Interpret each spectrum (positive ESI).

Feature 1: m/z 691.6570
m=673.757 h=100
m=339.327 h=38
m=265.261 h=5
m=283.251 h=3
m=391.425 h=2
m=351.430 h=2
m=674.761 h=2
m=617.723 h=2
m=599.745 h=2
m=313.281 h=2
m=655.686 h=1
Reads as inorganic or metal-containing ion. (p = 0.80). tR 4099 s.

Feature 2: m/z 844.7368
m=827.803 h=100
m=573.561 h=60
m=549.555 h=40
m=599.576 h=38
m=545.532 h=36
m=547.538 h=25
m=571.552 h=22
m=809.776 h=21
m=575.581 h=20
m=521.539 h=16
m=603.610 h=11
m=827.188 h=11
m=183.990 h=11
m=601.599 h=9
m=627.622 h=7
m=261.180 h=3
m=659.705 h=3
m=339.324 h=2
Best ion formula, uncertain: C53H98NO6+. A better scan would help confirm this. Much of the strong signal is not assigned to this ion. tR 4151 s.

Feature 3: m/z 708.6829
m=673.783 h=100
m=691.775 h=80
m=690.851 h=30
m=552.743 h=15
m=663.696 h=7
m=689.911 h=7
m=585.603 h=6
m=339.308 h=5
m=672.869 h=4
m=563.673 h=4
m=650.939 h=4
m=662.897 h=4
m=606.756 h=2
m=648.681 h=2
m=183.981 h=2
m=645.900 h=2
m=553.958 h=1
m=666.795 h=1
Best ion formula, uncertain: C45H90NO4+. A better scan would help confirm this. Much of the strong signal is not assigned to this ion. tR 4105 s.

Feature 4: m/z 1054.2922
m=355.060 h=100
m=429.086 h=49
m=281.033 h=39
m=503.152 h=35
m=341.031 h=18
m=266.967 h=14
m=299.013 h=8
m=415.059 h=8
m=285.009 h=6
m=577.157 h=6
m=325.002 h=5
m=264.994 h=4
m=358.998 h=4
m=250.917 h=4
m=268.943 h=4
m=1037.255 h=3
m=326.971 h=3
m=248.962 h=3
Reads as siloxane background ion. A better scan would help confirm this. (p = 0.93). tR 4094 s.

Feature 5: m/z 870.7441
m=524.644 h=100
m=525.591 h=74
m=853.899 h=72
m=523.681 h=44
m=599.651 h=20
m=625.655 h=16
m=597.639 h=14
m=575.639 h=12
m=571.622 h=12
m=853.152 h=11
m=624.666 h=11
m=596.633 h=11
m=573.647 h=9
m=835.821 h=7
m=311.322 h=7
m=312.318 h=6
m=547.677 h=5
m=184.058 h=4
Best ion formula, uncertain: C55H98NO6+. The selected precursor is its M+2 isotope peak. tR 4155 s.

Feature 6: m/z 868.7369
m=549.550 h=100
m=851.734 h=98 <C55H97NO5+•>
m=547.546 h=47 <C37H71O2+>
m=597.575 h=26
m=623.591 h=26
m=521.529 h=25 <C35H69O2+>
m=809.736 h=18 <C54H97O4+>
m=569.518 h=15 <C38H67NO2+•>
m=595.566 h=15 <C38H75O4+>
m=551.572 h=12
m=625.585 h=11
m=285.178 h=10
m=808.786 h=9
m=833.774 h=8
m=783.685 h=7 <C51H91O5+>
m=313.238 h=6 <C18H33O4+>
m=810.700 h=5 <C52H92NO5+>
m=287.198 h=4
Best ion formula, uncertain: C55H98NO6+. Class: Glycerolipids. (p = 0.84). tR 4135 s.

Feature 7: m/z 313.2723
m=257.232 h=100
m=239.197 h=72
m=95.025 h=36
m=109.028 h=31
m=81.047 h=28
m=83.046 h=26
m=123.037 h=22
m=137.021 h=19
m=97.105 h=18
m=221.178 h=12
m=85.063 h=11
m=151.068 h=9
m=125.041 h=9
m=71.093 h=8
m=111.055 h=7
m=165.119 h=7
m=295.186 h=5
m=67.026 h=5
Best ion formula, uncertain: C19H37O3+. A better scan would help confirm this. Much of the strong signal is not assigned to this ion. tR 4088 s.

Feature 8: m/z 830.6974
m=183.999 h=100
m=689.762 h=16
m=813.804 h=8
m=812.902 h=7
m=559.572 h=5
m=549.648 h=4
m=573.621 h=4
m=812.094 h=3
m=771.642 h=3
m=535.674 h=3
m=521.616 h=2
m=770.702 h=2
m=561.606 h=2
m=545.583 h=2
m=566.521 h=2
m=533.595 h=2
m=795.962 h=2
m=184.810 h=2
Best ion formula, uncertain: C48H97NO7P+. A better scan would help confirm this. tR 4125 s.

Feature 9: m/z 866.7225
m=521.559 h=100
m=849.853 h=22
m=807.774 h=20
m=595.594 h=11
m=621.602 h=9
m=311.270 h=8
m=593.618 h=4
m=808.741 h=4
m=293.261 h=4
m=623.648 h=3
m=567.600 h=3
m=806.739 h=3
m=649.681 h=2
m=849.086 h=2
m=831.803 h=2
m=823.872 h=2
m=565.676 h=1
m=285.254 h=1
Ion formula C55H96NO6+; adduct and structure open. A better scan would help confirm this. tR 4106 s.

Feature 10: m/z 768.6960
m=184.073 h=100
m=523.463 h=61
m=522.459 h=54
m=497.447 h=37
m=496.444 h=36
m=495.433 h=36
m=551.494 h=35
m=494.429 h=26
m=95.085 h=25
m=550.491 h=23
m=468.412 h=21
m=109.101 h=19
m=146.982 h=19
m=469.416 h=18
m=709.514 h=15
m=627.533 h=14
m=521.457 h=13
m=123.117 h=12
Fragments with one fitting formula: 123.117 C9H15+, 109.101 C8H13+, 95.085 C7H11+. tR 4121 s.

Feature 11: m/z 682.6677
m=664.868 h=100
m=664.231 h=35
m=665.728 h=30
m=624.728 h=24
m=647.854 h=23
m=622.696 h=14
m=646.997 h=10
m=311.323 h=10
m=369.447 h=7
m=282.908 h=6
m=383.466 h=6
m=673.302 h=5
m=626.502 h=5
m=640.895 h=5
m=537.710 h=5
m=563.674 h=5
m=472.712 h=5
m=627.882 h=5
Best ion formula, uncertain: C43H88NO4+. A better scan would help confirm this. tR 4087 s.

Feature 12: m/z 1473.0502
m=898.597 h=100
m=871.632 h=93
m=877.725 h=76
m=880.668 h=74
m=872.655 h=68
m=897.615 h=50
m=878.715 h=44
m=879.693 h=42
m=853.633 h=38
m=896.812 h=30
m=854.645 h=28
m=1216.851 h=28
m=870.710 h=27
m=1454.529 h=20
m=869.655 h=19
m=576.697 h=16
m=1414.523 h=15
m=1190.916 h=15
Best ion formula, uncertain: C81H152NO17P2+. A better scan would help confirm this. Much of the strong signal is not assigned to this ion. tR 4102 s.

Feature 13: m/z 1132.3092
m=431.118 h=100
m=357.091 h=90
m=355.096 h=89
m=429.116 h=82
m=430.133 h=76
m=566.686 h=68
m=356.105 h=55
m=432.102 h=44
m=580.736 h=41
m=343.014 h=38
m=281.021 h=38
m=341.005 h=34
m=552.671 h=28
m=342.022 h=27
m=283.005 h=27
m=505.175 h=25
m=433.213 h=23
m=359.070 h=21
Reads as siloxane background ion. A better scan would help confirm this. (p = 0.93). tR 4137 s.

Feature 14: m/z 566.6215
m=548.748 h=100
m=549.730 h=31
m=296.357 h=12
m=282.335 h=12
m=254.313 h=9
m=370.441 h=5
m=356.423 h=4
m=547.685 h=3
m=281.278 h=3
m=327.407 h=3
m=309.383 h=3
Ion formula C38H80NO+; adduct and structure open. A better scan would help confirm this. tR 4103 s.

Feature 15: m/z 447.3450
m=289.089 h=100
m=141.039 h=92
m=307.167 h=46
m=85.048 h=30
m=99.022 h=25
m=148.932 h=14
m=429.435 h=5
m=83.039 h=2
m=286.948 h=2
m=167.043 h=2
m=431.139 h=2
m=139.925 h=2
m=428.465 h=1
Ion formula C28H47O4+; adduct and structure open. A better scan would help confirm this. Much of the strong signal is not assigned to this ion. tR 4148 s.

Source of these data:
Source: Homo sapiens
Instrument: LTQ Orbitrap Velos
Material: Calu-3 2B4 cells
Treatment: MERS-CoV delta4b mutant infection
Time: 0 hours
Method: lipidomics, positive mode
Study: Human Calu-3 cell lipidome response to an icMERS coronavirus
